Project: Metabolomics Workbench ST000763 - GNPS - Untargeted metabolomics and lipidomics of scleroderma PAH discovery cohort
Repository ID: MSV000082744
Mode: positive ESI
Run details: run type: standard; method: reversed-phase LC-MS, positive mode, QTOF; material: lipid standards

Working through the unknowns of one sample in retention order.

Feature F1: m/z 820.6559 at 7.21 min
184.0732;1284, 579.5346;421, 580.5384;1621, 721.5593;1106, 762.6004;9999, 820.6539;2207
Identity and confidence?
Best ion formula, uncertain: C49H91NO6P+. Another ion of the same compound would help confirm this. Much of the strong signal is not assigned to this ion.

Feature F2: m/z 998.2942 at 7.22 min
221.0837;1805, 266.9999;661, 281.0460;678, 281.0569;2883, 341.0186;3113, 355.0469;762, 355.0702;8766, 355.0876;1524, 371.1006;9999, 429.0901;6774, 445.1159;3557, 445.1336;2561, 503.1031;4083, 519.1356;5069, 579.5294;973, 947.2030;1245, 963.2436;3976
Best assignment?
Likely siloxane background ion.

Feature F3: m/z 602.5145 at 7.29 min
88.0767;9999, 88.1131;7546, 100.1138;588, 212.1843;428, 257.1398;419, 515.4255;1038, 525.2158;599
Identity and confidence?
Low-mass fragments fit 88.1131 C5H14N+, 88.0767 C4H10NO+. Formula: undetermined. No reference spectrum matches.

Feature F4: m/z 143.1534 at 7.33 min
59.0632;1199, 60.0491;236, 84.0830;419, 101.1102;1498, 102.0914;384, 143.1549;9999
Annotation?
Best ion formula, uncertain: C8H19N2+. The call may need more than this one scan.

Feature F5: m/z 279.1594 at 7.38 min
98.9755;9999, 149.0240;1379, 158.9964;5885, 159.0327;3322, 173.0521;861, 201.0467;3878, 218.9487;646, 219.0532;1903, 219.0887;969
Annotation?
Probably not a sample metabolite as such: calcium adduct ion, CaC10H27N2O4+.

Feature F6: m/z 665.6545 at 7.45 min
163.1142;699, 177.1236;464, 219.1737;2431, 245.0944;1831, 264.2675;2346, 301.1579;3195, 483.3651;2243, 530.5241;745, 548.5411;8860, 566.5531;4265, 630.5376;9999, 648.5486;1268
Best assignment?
Fragments: 566.5531 C36H72NO3+, 548.5411 C36H70NO2+. Best ion formula, uncertain: C42H85N2O3+.

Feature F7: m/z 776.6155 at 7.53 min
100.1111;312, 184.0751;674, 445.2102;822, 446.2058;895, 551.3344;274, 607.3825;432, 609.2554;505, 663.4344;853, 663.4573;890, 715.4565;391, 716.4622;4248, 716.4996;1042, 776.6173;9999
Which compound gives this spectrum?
Composition C43H87NO8P+; not identified further. A better scan would help confirm this.

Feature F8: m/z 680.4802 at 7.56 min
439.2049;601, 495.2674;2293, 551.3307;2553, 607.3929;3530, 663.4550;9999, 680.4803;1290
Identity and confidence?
Precursor loses NH3 to 663.4550. Likely Tris(2,4-di-tert-butylphenyl)phosphate, CC(C)(C)c1ccc(OP(=O)(Oc2ccc(C(C)(C)C)cc2C(C)(C)C)Oc2ccc(C(C)(C)C)cc2C(C)(C)C)c(C(C)(C)C)c1 (C42H63O4P, [M+NH4]+). Likely class: Organic phosphoric acids and derivatives.
Candidates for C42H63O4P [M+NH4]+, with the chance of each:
- Tris(2,4-di-tert-butylphenyl)phosphate, CC(C)(C)c1ccc(OP(=O)(Oc2ccc(C(C)(C)C)cc2C(C)(C)C)Oc2ccc(C(C)(C)C)cc2C(C)(C)C)c(C(C)(C)C)c1: 0.73
- tris(3,5-ditert-butylphenyl) phosphate, CC(C)(C)c1cc(OP(=O)(Oc2cc(C(C)(C)C)cc(C(C)(C)C)c2)Oc2cc(C(C)(C)C)cc(C(C)(C)C)c2)cc(C(C)(C)C)c1: 0.04
- none of these: 0.23

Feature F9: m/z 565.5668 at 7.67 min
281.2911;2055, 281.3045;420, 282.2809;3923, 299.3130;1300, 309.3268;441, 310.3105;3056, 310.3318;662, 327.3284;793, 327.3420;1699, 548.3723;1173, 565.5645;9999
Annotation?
Best ion formula, uncertain: C36H73N2O2+. The call may need more than this one scan.
Candidates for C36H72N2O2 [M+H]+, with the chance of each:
- N-[2-(hexadecanoylamino)ethyl]octadecanamide, CCCCCCCCCCCCCCCCCC(=O)NCCNC(=O)CCCCCCCCCCCCCCC: 0.11
- CCCCCCCCCCCCCCCC(=O)NCCN(CC)C(=O)CCCCCCCCCCCCCCC (in silico): 0.05
- none of these: 0.84

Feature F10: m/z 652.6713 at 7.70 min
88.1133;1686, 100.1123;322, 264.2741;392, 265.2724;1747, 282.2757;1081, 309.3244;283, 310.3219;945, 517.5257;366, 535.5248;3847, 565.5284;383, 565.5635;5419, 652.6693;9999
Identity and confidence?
Low-mass fragments fit 100.1123 C6H14N+, 88.1133 C5H14N+. Formula: undetermined. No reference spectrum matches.

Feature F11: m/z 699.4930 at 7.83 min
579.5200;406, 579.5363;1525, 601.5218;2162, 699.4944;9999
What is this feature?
Ion C37H73NaO8P+, likely [M+Na]+ of C37H73O8P; structure open. Likely class: Glycerophospholipids. A better scan would help confirm this.

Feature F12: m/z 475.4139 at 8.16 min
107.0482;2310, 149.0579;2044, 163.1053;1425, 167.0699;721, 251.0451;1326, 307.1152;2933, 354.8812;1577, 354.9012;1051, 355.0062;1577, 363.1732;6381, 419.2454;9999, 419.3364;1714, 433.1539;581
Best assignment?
Composition C31H55O3+; not identified further. A better scan would help confirm this. Much of the strong signal is not assigned to this ion.

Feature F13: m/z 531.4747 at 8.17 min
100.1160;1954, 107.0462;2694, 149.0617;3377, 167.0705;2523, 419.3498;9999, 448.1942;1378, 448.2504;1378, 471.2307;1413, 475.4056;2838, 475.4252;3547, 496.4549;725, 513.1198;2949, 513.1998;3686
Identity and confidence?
Best ion formula, uncertain: C35H63O3+. A better scan would help confirm this.

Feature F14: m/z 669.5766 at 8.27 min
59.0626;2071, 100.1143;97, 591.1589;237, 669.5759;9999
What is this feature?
Best ion formula, uncertain: C39H77N2O6+. Another ion of the same compound would help confirm this.

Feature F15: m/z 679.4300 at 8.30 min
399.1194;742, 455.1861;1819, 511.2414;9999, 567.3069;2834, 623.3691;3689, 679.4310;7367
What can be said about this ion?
Precursor loses C4H8 to 623.3691. Candidate ion formulas, none certain: C38H60N2NaO7+ 0.09. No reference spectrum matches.

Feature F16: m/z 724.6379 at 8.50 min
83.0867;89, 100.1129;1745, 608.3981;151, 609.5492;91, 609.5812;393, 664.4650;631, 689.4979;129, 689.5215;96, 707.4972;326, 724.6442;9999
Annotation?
Low-mass fragments fit 100.1129 C6H14N+, 83.0867 C6H11+. Formula: undetermined. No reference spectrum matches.
